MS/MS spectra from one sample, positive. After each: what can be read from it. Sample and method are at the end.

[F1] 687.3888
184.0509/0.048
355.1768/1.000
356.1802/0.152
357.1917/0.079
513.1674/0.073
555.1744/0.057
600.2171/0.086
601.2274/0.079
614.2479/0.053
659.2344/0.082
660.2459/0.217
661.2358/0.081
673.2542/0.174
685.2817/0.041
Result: Tentative composition C40H56NaO8+. Observed at 2.9 min.

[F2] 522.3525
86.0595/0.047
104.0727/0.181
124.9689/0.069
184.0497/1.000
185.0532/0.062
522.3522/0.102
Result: Formula candidates: C26H49N3NaO6+, score 0.09. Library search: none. Observed at 3.4 min.

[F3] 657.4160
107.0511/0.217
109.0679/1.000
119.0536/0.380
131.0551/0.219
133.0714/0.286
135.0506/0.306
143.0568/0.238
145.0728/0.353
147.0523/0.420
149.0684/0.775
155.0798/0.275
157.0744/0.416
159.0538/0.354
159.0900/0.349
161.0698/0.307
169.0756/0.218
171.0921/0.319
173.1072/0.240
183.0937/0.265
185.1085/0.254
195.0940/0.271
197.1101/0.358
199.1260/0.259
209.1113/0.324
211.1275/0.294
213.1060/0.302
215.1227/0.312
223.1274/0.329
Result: Low-mass fragments fit 173.1072 C11H13N2+, 171.0921 C11H11N2+. Formula: undetermined. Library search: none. Observed at 4.0 min.

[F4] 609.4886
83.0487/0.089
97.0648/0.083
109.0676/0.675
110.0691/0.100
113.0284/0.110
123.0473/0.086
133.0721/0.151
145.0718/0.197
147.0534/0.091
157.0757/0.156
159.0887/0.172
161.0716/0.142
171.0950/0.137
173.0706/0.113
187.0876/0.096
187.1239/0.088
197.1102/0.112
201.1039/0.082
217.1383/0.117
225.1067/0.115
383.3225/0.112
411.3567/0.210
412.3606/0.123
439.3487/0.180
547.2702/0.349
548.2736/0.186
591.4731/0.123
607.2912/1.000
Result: Low-mass fragments fit 157.0757 C10H9N2+, 97.0648 C6H9O+, 83.0487 C5H7O+. Formula: undetermined. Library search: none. Observed at 5.3 min.

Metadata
Organism: Pseudo-nitzschia multistriata
Acquired on: impact HD
Run details: material: cells (endometabolome)
Dataset: Pseudo-nitzschia multistriata
MassIVE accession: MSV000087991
